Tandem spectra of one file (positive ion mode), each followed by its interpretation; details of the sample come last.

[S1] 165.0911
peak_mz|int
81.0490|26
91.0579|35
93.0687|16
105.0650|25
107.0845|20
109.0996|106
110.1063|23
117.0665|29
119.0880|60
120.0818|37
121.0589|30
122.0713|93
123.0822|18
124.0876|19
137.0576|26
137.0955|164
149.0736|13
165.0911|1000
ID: Neutral losses: CO to 137.0955. Small ions: 137.0955 C9H13O+, 107.0845 C8H11+, 93.0687 C7H9+. It comes off at 7.5 min.

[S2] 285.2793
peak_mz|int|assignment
85.1010|87|C6H13+
89.0606|70|
103.0770|47|
121.0994|50|
152.0671|64|
177.1655|95|
212.0531|103|
237.2212|148|C16H29O+ (loss of C2H8O)
243.1334|70|
248.8981|67|
257.2468|1000|C16H33O2+ (loss of C2H4)
258.2493|176|
259.2361|56|
261.9124|103|
275.2636|173|
285.2830|168|
ID: Ion C18H37O2+, likely [M+H]+ of C18H36O2; structure open. Class: Fatty Acyls. This scan alone may not settle the call. It comes off at 8.3 min.
Structure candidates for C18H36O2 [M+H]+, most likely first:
- ethyl hexadecanoate, CCCCCCCCCCCCCCCC(=O)OCC (0.27)
- stearic acid, CCCCCCCCCCCCCCCCCC(=O)O (0.06)
- ethyl 2,2-dimethyl-3-pentylnonanoate, CCCCCCC(CCCCC)C(C)(C)C(=O)OCC (0.05)
- other (0.62)

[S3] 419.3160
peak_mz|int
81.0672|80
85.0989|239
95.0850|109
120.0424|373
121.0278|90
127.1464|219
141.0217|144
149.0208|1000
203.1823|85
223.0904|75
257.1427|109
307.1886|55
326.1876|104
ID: Ion C26H43O4+, likely [M+H]+ of C26H42O4; structure open. Much of the strong signal is not assigned to this ion. It comes off at 8.3 min.

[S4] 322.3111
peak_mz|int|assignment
84.0807|31|C5H10N+
86.0961|126|C5H12N+
112.0757|27|C6H10NO+
118.0644|20|
133.0967|14|
138.0863|40|
217.1863|17|
224.0828|20|
254.2520|25|
304.2934|13|
322.3100|1000|C21H40NO+ (precursor)
ID: A weak lead: FA 16:1 amide of piperidine, C21H39NO, [M+H]+. It comes off at 7.6 min.

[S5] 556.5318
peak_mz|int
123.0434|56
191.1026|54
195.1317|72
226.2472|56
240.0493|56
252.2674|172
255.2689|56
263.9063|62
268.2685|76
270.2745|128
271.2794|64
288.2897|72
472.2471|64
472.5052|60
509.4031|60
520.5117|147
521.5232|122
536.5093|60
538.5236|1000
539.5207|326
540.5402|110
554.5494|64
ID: Tentative composition C34H70NO4+. It comes off at 9.0 min.

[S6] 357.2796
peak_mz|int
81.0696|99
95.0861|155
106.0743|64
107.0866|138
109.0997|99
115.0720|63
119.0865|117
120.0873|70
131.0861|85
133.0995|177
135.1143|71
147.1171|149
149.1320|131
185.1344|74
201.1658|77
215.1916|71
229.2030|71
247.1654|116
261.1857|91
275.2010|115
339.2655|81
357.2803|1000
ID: Small ions: 149.1320 C11H17+, 109.0997 C8H13+, 81.0696 C6H9+. It comes off at 6.9 min.

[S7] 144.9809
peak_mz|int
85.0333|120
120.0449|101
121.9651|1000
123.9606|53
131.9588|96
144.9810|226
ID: Likely inorganic or metal-containing ion. It comes off at 7.9 min.

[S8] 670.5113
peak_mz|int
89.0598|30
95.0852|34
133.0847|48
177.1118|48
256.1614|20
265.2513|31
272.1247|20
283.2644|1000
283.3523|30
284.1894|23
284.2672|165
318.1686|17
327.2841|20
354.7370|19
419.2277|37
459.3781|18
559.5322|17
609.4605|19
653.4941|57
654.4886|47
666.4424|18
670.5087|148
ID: Tentative composition C34H72NO11+. The call may need more than this one scan. It comes off at 6.8 min.

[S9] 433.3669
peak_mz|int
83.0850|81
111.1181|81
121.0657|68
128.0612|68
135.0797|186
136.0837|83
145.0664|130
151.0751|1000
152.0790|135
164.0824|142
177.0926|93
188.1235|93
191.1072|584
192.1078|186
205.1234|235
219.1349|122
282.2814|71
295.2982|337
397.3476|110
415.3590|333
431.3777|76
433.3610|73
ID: The ion is C28H49O3+. It comes off at 7.9 min.

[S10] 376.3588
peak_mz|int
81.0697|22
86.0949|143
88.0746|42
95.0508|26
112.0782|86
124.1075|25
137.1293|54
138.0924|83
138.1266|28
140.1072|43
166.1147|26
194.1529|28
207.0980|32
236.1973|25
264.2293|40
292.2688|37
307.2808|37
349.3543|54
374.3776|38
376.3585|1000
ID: Small ions: 138.1266 C9H16N+, 88.0746 C4H10NO+, 81.0697 C6H9+. It comes off at 8.4 min.

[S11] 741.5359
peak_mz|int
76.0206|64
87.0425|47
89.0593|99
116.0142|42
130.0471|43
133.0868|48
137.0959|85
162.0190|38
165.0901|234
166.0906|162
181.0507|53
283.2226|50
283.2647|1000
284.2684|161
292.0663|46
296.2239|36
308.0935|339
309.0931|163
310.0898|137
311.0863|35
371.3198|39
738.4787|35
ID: Small ions: 137.0959 C9H13O+, 89.0593 C4H9O2+. It comes off at 6.8 min.

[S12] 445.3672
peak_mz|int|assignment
81.0697|28|
83.0841|46|
95.0836|35|
97.1057|22|
121.0646|22|
121.0972|23|
137.0945|68|C9H13O+
149.0928|46|
163.1122|38|
164.0831|45|
165.0905|1000|C10H13O2+
166.0932|66|
177.0907|46|C11H13O2+
191.1050|53|C12H15O2+
203.1079|51|
205.1211|64|C13H17O2+
219.1402|38|
231.1389|45|
345.2794|32|
427.3569|105|C29H47O2+ (loss of H2O)
428.3577|58|
445.3690|69|C29H49O3+ (precursor)
ID: Ion C29H49O3+, likely [M+H]+ of C29H48O3; structure open. It comes off at 7.6 min.
Structure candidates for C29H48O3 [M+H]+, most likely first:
- Cc1c(C)c2c(c(C)c1O)CC(=O)C(C)(CCCC(C)CCCC(C)CCCC(C)C)O2 (0.09)
- Cc1c(C)c2c(c(C)c1O)CCC(C)(CCCC(C)CCCC(C)CCCC1(C)CO1)O2 (in silico) (0.07)
- Cc1c(C)c2c(c(C)c1O)CCC(C)(CCCC(C)CCCC(C)CCC1OC1(C)C)O2 (in silico) (0.03)
- other (0.81)

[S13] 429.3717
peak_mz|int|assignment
85.0997|38|
137.0932|29|
149.0944|33|C10H13O+
163.1124|118|
164.0867|25|
165.0896|691|C10H13O2+
166.0930|61|
175.1142|31|
177.0882|45|
191.1074|31|
191.1420|35|C13H19O+
205.1188|96|
229.1568|27|
233.1469|35|
261.1811|43|
289.2145|48|C19H29O2+
303.2404|28|
331.2631|31|C22H35O2+ (loss of C7H14)
345.2796|61|
373.3093|35|C25H41O2+ (loss of C4H8)
401.3452|44|
429.3698|1000|C29H49O2+ (precursor)
ID: The ion is C29H49O2+. This scan alone may not settle the call. It comes off at 9.3 min.

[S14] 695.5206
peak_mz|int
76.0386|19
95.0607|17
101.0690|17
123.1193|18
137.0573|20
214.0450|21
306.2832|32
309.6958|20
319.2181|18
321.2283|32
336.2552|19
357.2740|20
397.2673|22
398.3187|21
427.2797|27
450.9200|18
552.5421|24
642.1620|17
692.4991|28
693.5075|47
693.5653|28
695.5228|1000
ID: Tentative composition C42H72NaO6+. This ion alone may not settle the call. It comes off at 8.3 min.

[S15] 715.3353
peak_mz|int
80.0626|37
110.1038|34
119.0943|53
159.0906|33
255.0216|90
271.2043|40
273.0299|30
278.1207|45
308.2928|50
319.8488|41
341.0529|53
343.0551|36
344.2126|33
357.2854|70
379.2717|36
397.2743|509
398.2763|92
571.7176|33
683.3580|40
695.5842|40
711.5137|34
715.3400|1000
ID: Small ions: 159.0906 C10H11N2+. It comes off at 7.2 min.

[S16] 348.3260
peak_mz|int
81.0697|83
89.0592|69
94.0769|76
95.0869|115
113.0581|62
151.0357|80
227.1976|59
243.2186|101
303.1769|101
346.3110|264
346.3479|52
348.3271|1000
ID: Small ions: 89.0592 C4H9O2+, 81.0697 C6H9+. Possible markers: 89.0592 (polyethylene glycol unit). It comes off at 7.3 min.

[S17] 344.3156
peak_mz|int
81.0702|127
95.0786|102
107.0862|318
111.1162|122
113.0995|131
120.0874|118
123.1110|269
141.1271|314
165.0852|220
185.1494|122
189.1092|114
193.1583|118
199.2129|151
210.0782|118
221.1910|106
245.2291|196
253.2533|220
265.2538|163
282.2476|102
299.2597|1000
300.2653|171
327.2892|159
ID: Tentative composition C20H42NO3+. It comes off at 7.1 min.

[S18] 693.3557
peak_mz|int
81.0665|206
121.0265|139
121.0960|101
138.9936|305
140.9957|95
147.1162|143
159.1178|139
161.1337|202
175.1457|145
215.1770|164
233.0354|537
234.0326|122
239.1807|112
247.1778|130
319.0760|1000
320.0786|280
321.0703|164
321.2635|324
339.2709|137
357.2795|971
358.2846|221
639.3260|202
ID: Ion C41H54ClO7+, likely [M+H]+ of C41H53ClO7; structure open. It comes off at 7.2 min.

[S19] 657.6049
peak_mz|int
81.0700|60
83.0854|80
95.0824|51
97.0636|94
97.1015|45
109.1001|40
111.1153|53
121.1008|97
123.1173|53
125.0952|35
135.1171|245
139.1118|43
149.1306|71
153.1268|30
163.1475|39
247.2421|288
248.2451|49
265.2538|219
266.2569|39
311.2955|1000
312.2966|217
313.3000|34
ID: Tentative composition C40H81O6+. This scan alone may not settle the call. It comes off at 6.9 min.

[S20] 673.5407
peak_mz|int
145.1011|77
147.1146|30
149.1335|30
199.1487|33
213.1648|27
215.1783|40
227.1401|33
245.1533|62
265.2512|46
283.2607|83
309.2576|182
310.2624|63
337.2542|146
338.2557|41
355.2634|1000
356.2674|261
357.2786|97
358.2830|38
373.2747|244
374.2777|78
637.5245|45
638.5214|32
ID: Ion C42H73O6+, likely [M+H]+ of C42H72O6; structure open. It comes off at 8.3 min.

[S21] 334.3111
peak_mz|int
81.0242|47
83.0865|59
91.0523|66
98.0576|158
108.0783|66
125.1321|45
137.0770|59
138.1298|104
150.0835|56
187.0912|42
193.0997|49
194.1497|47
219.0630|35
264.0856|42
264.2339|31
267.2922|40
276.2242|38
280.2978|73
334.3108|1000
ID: Tentative composition C22H40NO+. This scan alone may not settle the call. It comes off at 7.7 min.

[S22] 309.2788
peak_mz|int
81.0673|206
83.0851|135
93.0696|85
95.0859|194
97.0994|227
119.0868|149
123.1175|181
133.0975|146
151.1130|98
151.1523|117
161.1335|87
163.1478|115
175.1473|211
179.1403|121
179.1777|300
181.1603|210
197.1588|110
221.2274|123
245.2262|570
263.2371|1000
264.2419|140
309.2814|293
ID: The ion is C20H37O2+. It comes off at 7.9 min.

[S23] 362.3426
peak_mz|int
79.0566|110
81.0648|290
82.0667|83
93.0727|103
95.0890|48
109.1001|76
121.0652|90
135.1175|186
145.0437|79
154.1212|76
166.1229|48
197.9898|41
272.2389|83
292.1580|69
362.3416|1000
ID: Tentative composition C24H44NO+. This scan alone may not settle the call. It comes off at 7.7 min.

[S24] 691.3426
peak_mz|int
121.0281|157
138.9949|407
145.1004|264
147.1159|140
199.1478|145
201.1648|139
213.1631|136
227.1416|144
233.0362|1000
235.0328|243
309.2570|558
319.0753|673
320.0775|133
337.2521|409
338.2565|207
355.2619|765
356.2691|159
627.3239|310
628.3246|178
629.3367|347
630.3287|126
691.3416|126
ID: Neutral losses: CH2O2 + H2O to 627.3239. Small ions: 147.1159 C11H15+, 145.1004 C11H13+. It comes off at 6.9 min.

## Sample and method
Species: Homo sapiens
Instrument: maXis
Sample metadata: extract: methanol-water (1:1); material: feces; clinical group: liver cirrhosis; method: reverse phase C18, ESI positive, maXis II
Dataset: twin study
Repository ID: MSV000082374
